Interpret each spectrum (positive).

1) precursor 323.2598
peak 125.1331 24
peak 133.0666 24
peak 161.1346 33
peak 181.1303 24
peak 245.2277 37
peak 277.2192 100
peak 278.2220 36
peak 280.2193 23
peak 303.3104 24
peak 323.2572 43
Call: Best ion formula, uncertain: C20H35O3+. Elutes at 7.4 min.

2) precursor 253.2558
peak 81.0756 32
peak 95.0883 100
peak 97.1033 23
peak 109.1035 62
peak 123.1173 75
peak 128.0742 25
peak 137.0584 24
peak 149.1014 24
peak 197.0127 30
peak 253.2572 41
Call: Best ion formula, uncertain: C17H33O+. A better scan would help confirm this. Much of the strong signal is not assigned to this ion. Elutes at 7.9 min.

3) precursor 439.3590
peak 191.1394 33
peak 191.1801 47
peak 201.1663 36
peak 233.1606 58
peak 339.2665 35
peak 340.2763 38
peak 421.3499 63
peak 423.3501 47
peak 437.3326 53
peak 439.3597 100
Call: Best ion formula, uncertain: C30H47O2+. Elutes at 7.9 min.

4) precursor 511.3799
peak 109.1045 30
peak 187.1499 31 <C14H19+>
peak 189.1654 59 <C14H21+>
peak 201.1656 58 <C15H21+>
peak 203.1836 100
peak 205.1932 30
peak 229.1543 30
peak 451.3580 95 <C31H47O2+ loss of C2H4O2>
peak 452.3568 35
peak 511.3838 54 <C33H51O4+ (precursor)>
Call: The ion is C33H51O4+. Likely class: Prenol lipids. Confidence 0.91. Elutes at 8.0 min.

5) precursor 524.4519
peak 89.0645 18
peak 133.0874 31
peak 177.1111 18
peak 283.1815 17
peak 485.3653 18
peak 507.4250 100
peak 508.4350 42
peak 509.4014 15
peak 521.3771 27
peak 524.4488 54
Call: Neutral losses: NH3 to 507.4250. Elutes at 8.0 min.

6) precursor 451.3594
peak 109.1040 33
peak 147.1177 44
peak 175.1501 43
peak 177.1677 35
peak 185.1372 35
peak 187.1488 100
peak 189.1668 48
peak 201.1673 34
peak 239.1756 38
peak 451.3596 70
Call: Best ion formula, uncertain: C31H47O2+. Elutes at 8.1 min.

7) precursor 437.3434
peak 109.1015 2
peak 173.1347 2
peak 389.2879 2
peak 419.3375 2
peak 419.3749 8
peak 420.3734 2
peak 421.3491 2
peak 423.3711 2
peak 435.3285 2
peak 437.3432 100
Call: Best ion formula, uncertain: C30H45O2+. Elutes at 8.1 min.

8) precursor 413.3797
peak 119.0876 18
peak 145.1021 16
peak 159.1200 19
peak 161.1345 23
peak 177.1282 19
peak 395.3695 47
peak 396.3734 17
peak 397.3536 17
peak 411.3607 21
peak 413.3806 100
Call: The ion is C29H49O+. Elutes at 8.6 min.

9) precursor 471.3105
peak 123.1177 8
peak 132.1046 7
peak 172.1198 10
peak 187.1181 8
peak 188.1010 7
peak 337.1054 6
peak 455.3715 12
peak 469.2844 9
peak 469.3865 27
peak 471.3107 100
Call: Fragments with one fitting formula: 132.1046 C6H14NO2+. Elutes at 8.8 min.

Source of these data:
Species: Homo sapiens
Acquired on: maXis
Preparation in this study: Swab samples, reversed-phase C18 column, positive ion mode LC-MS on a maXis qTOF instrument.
Material: skin swab, chest
Method: C18 column, positive mode, maXis
Project: Surferbiome Morocco
